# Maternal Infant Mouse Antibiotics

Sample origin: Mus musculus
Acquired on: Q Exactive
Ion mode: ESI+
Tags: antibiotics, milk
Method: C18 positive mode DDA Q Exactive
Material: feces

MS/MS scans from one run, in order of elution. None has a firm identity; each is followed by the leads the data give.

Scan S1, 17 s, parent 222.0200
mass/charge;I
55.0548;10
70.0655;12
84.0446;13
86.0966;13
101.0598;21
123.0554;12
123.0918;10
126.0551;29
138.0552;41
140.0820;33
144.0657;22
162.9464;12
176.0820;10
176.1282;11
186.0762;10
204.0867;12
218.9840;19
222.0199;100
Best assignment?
Best ion formula, uncertain: C5H13KNO4S+. The call may need more than this one scan.

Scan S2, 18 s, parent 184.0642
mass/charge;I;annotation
84.9599;4;
86.0966;4;
104.1071;100;C5H14NO+ (loss of SO3)
105.1104;5;
113.9638;14;
138.0663;6;
141.9588;3;
166.0501;4;
166.0614;3;
184.0641;68;precursor
Identity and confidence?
Best ion formula, uncertain: C5H14NO4S+. The call may need more than this one scan. Estimated probability 0.83.
Chance of each structure for C5H13NO4S [M+H]+: choline sulfate, C[N+](C)(C)CCOS(=O)(=O)[O-]: 0.44; CCCNCCOS(=O)(=O)O (in silico): 0.04; not listed: 0.52

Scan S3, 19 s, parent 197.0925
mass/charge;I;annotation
70.0655;24;C4H8N+
72.0812;17;C4H10N+
84.0810;19;C5H10N+
108.0445;12;C6H6NO+ (loss of C3H7NO2)
110.0601;16;C6H8NO+ (loss of C3H5NO2)
114.0663;11;
126.0221;22;
126.0551;13;C6H8NO2+ (loss of C3H5NO)
133.0762;36;C8H9N2+ (loss of CH2O2 + H2O)
152.0709;43;C8H10NO2+ (loss of CH3NO)
152.0820;40;
153.0660;13;C7H9N2O2+ (loss of C2H4O)
154.0500;23;C7H8NO3+ (loss of C2H5N)
157.0610;10;C6H9N2O3+ (loss of C3H4)
179.0817;100;C9H11N2O2+ (loss of H2O)
180.0655;13;C9H10NO3+ (loss of NH3)
180.0769;23;
197.0923;66;precursor
Best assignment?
Ion C9H13N2O3+, likely [M+H]+ of C9H12N2O3; structure open. Estimated probability 0.70.

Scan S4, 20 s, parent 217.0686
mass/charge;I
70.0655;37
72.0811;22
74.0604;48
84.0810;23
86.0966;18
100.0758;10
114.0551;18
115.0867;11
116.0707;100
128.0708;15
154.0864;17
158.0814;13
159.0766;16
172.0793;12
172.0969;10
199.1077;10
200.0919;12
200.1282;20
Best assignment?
By mass alone: 159.0766 C6H11N2O3+, 114.0551 C5H8NO2+, 74.0604 C3H8NO+, 70.0655 C4H8N+. Possible markers: 70.0655 (proline immonium).

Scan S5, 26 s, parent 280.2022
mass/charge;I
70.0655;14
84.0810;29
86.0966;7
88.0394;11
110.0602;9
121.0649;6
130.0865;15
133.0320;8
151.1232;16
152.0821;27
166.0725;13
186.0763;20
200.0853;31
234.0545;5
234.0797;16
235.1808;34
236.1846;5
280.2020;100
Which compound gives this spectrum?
Neutral losses: CH3NO to 235.1808. By mass alone: 152.0821 C7H10N3O+, 151.1232 C9H15N2+, 130.0865 C6H12NO2+, 121.0649 C8H9O+, 110.0602 C6H8NO+, 88.0394 C3H6NO2+, 86.0966 C5H12N+, 84.0810 C5H10N+, 70.0655 C4H8N+. Possible markers: 86.0966 (leucine or isoleucine immonium), 84.0810 (lysine or pipecolate immonium), 70.0655 (proline immonium).

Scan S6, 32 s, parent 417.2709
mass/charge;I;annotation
70.0655;29;C4H8N+
72.0812;21;C4H10N+
84.0810;100;C5H10N+
86.0966;37;C5H12N+
110.0714;9;C5H8N3+
116.0708;14;C5H10NO2+
120.0810;11;C8H10N+
128.0707;10;C6H10NO2+
129.1024;10;C6H13N2O+
130.0865;23;C6H12NO2+
137.0461;10;C5H5N4O+
166.0865;8;C9H12NO2+
173.0924;8;C7H13N2O3+
199.1083;8;C9H15N2O3+
217.1190;8;C9H17N2O4+
304.1866;19;C13H26N3O5+
358.1983;10;C16H28N3O6+ (loss of C3H9N)
417.2706;66;precursor
Which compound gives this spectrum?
Best ion formula, uncertain: C19H37N4O6+. Estimated probability 0.89.

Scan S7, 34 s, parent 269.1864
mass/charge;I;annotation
70.0655;9;C4H8N+
72.0812;8;C4H10N+
84.0810;7;C5H10N+
114.0664;8;
121.0649;8;C8H9O+
123.0918;10;C7H11N2+
126.0915;19;C7H12NO+
127.0392;33;C6H7O3+
165.0548;19;
179.1545;28;C11H19N2+ (loss of C3H6O3)
183.0654;10;
193.0499;8;
207.0654;10;
211.0605;11;
225.0761;10;
235.0605;13;
253.0711;11;
269.1863;100;precursor
Identity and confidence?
Best ion formula, uncertain: C14H25N2O3+. This ion alone may not settle the call. Estimated probability 0.51.

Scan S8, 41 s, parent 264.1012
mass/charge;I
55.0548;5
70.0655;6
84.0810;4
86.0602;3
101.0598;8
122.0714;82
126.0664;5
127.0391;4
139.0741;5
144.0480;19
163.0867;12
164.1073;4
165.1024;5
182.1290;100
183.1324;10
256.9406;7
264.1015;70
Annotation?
Candidate ion formulas, none certain: C9H18N3O4S+ (82% of fragment height). By mass alone: 126.0664 C5H8N3O+, 122.0714 C6H8N3+, 101.0598 C5H9O2+, 70.0655 C4H8N+, 55.0548 C4H7+.

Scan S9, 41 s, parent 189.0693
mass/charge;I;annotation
60.0449;66;C2H6NO+
72.0812;18;C4H10N+
86.0966;22;C5H12N+
101.0599;22;C5H9O2+ (loss of C2H4N2S)
111.0918;24;C6H11N2+ (loss of CH2O2S)
114.0915;15;C6H12NO+ (loss of CHNOS)
121.9663;34;
129.0547;20;
129.1104;24;
132.1021;13;
137.0599;25;
142.0865;23;C7H12NO2+ (loss of HNS)
146.0603;62;
146.1370;27;
155.0817;50;C7H11N2O2+ (loss of H2S)
156.0896;100;
162.0552;68;
189.0692;82;precursor
Annotation?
Best ion formula, uncertain: C7H13N2O2S+. Possibly formed in the source. Estimated probability 0.80.

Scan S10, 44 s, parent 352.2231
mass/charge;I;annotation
70.0656;17;C4H8N+
72.0811;9;C4H10N+
81.0338;6;C5H5O+
82.0654;12;C5H8N+
83.0493;11;C5H7O+
84.0810;28;C5H10N+
100.0758;89;C5H10NO+
101.0793;5;
110.0602;67;C6H8NO+
123.0441;5;C7H7O2+
130.0865;11;C6H12NO2+
162.0553;12;C9H8NO2+
165.0547;9;C9H9O3+
175.0756;11;C11H11O2+
222.1130;45;C12H16NO3+
223.1163;7;
236.1284;11;C13H18NO3+
352.2237;100;precursor
Which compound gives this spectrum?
Ion C18H30N3O4+, likely [M+H]+ of C18H29N3O4; structure open. Class: Phenols. A better scan would help confirm this. Estimated probability 0.86.
Chance of each structure for C18H29N3O4 [M+H]+: CC(=O)NCCCNCCCCNC(=O)CCc1ccc(O)c(O)c1 (in silico): 0.17; not listed: 0.83

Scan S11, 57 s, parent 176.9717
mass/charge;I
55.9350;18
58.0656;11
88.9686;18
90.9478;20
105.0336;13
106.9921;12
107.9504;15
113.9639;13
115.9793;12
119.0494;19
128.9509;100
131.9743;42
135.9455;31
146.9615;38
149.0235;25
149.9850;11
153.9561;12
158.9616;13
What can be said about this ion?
Likely inorganic or metal-containing ion. Estimated probability 0.80.

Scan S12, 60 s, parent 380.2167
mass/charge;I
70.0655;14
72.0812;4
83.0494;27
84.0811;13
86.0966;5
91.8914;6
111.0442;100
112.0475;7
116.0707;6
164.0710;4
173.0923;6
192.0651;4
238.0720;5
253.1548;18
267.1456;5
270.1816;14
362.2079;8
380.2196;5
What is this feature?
By mass alone: 173.0923 C7H13N2O3+, 116.0707 C5H10NO2+, 111.0442 C6H7O2+, 86.0966 C5H12N+, 84.0811 C5H10N+, 83.0494 C5H7O+, 70.0655 C4H8N+.

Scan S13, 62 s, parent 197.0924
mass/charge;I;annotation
57.0452;15;C2H5N2+
74.0716;19;
81.0701;11;C6H9+
89.0421;21;
107.0857;11;C8H11+ (loss of CH2N2O3)
125.0962;12;C8H13O+ (loss of CN2O2)
136.0759;78;C8H10NO+ (loss of CH3NO2)
137.0235;73;C7H5O3+ (loss of C2H8N2)
137.0599;100;C8H9O2+ (loss of CH4N2O)
138.0632;14;
152.0705;10;C8H10NO2+ (loss of CH3NO)
153.1388;14;
154.0864;20;C8H12NO2+ (loss of HNCO)
162.0552;18;C9H8NO2+ (loss of H2O + NH3)
180.0653;13;C9H10NO3+ (loss of NH3)
180.0882;11;
180.1131;12;
197.0925;20;precursor
Which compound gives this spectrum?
Best ion formula, uncertain: C9H13N2O3+. Estimated probability 0.69.

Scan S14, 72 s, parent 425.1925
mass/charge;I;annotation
70.0655;52;C4H8N+
81.0337;24;C5H5O+
84.0810;14;C5H10N+
85.0285;7;C4H5O2+
116.0705;11;C5H10NO2+
126.0222;13;
166.0867;9;C9H12NO2+
173.0919;9;C7H13N2O3+
178.0860;7;C10H12NO2+
196.0969;20;C10H14NO3+
214.1076;25;C10H16NO4+
250.2381;7;
263.1391;21;C14H19N2O3+
264.1431;8;
389.1712;100;C20H25N2O6+ (loss of 2 H2O)
390.1759;34;
407.1806;12;
425.1954;16;precursor
What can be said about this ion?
Ion C20H29N2O8+, likely [M+H]+ of C20H28N2O8; structure open. Class: Carboxylic acids and derivatives. A better scan would help confirm this. Estimated probability 0.92.
Chance of each structure for C20H28N2O8 [M+H]+: O=C(O)C(Cc1ccccc1)NC(=O)C1CCCN1CC(=O)C(O)C(O)C(O)CO (in silico): 0.09; O=C(O)C(Cc1ccccc1)NC(=O)C1CCCN1CC1(O)OC(CO)C(O)C1O (in silico): 0.08; not listed: 0.83

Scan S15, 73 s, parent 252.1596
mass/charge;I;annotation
59.0497;10;C3H7O+
69.0704;7;C5H9+
70.0656;10;C4H8N+
86.0966;8;C5H12N+
87.0442;11;C4H7O2+
89.0421;9;
90.9767;9;
101.0599;9;C5H9O2+
105.0337;8;C7H5O+
149.0599;13;C9H9O2+
162.0553;7;
188.0706;10;
190.1231;8;C12H16NO+ (loss of C2H6O2)
197.1174;14;C11H17O3+ (loss of C3H5N)
206.0924;21;
235.1438;8;
236.1283;8;C13H18NO3+ (loss of CH4)
252.1596;100;precursor
Which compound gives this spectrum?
Best ion formula, uncertain: C14H22NO3+. Estimated probability 0.55.

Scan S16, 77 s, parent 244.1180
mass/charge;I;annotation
70.0654;6;C4H8N+
72.0811;15;C4H10N+
84.0809;10;C5H10N+
86.0965;9;C5H12N+
91.0543;19;C7H7+
99.0439;5;C5H7O2+
123.0806;6;C8H11O+
126.0221;51;
139.0753;6;C8H11O2+
149.0600;9;C9H9O2+ (loss of C2H9NO3)
163.0754;10;C10H11O2+ (loss of CH7NO3)
180.1020;100;C10H14NO2+ (loss of CH2O2 + H2O)
181.1055;7;
191.0702;9;C11H11O3+ (loss of 2 H2O + NH3)
209.0811;5;C11H13O4+ (loss of H2O + NH3)
221.9307;7;
226.1073;35;C11H16NO4+ (loss of H2O)
244.1192;17;precursor
Best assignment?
Best ion formula, uncertain: C11H18NO5+. Estimated probability 0.70.

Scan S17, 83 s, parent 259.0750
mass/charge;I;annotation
85.0286;8;C4H5O2+
86.0967;13;C5H12N+
114.1277;6;
121.0646;8;C8H9O+
123.1167;7;C9H15+
132.0810;7;C9H10N+
142.0323;100;C6H8NOS+
146.0602;18;C9H8NO+
155.0816;9;C7H11N2O2+
164.0708;8;C9H10NO2+ (loss of CH5NO2S)
170.0272;16;C7H8NO2S+ (loss of C3H7NO2)
188.0707;33;
199.0531;6;C8H11N2O2S+ (loss of C2H4O2)
200.1283;13;
232.0717;21;
236.9845;15;
241.0643;34;C10H13N2O3S+ (loss of H2O)
259.0745;10;precursor
Annotation?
Best ion formula, uncertain: C10H15N2O4S+. Estimated probability 0.59.

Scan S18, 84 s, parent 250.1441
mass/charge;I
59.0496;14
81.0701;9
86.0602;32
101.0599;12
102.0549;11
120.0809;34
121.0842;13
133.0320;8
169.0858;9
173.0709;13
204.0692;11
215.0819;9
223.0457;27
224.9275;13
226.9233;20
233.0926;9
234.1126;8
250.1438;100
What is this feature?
Best ion formula, uncertain: C14H20NO3+.

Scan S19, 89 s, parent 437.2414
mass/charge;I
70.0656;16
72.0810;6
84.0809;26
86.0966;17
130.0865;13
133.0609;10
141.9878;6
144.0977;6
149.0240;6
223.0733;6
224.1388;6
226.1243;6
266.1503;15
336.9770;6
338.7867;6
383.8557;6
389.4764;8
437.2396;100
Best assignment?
By mass alone: 130.0865 C6H12NO2+, 86.0966 C5H12N+, 84.0809 C5H10N+, 72.0810 C4H10N+, 70.0656 C4H8N+. Possible markers: 86.0966 (leucine or isoleucine immonium), 84.0809 (lysine or pipecolate immonium), 70.0656 (proline immonium).

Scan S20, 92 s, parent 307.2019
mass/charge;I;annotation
55.0548;4;C4H7+
67.0548;5;C5H7+
69.0702;5;C5H9+
70.0655;8;C4H8N+
84.0810;23;C5H10N+
86.0965;10;C5H12N+
101.0596;6;C5H9O2+
130.0865;9;C6H12NO2+
136.1122;18;C9H14N+
137.1074;8;C8H13N2+
138.0552;9;C7H8NO2+
138.0915;19;C8H12NO+
180.1021;34;C10H14NO2+
221.1650;5;C13H21N2O+ (loss of C4H6O2)
262.0746;100;
266.1865;6;
267.8835;8;
307.2018;87;precursor
What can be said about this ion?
Best ion formula, uncertain: C17H27N2O3+. A better scan would help confirm this. Estimated probability 0.75.

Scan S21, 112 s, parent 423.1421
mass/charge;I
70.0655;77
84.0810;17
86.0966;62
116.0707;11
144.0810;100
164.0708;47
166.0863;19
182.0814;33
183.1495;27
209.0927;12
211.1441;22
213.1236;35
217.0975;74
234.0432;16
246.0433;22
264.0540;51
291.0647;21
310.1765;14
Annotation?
By mass alone: 144.0810 C10H10N+, 116.0707 C5H10NO2+, 86.0966 C5H12N+, 84.0810 C5H10N+, 70.0655 C4H8N+. Possible markers: 86.0966 (leucine or isoleucine immonium), 84.0810 (lysine or pipecolate immonium), 70.0655 (proline immonium).

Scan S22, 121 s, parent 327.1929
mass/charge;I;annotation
70.0655;40;C4H8N+
72.0811;22;C4H10N+
84.0810;11;C5H10N+
86.0966;24;C5H12N+
116.0707;53;C5H10NO2+
120.0809;53;C8H10N+
121.0649;9;C8H9O+
130.0865;5;C6H12NO2+
162.0550;6;C9H8NO2+
168.1021;6;C9H14NO2+
183.1494;11;C10H19N2O+
184.0428;12;
185.1651;24;C10H21N2O+
210.1124;8;C11H16NO3+
211.1446;6;C11H19N2O2+
213.1602;7;C11H21N2O2+
264.8727;9;
327.1923;100;precursor
Identity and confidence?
Ion C16H27N2O5+, likely [M+H]+ of C16H26N2O5; structure open. Estimated probability 0.88.

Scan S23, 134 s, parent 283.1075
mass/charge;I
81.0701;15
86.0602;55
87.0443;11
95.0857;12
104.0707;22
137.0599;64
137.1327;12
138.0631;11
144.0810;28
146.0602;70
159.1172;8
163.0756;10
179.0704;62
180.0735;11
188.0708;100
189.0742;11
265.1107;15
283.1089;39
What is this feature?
Candidate ion formulas, none certain: C16H15N2O3+ (79% of fragment height). By mass alone: 159.1172 C12H15+, 144.0810 C10H10N+, 137.0599 C8H9O2+, 104.0707 C4H10NO2+, 95.0857 C7H11+, 87.0443 C4H7O2+, 86.0602 C4H8NO+, 81.0701 C6H9+.

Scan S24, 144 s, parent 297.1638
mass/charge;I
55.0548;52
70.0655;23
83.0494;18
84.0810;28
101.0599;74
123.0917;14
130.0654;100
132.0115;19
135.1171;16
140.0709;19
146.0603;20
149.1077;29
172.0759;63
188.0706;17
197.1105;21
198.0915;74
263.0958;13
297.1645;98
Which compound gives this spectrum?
By mass alone: 149.1077 C9H13N2+, 140.0709 C7H10NO2+, 135.1171 C10H15+, 123.0917 C7H11N2+, 101.0599 C5H9O2+, 84.0810 C5H10N+, 83.0494 C5H7O+, 70.0655 C4H8N+. Possible markers: 84.0810 (lysine or pipecolate immonium), 70.0655 (proline immonium).

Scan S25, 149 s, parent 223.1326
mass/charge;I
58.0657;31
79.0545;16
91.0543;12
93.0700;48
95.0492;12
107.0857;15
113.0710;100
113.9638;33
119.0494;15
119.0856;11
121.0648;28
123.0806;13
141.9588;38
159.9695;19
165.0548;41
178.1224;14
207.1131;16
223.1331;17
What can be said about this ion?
Ion C13H19O3+, likely [M+H]+ of C13H18O3; structure open.
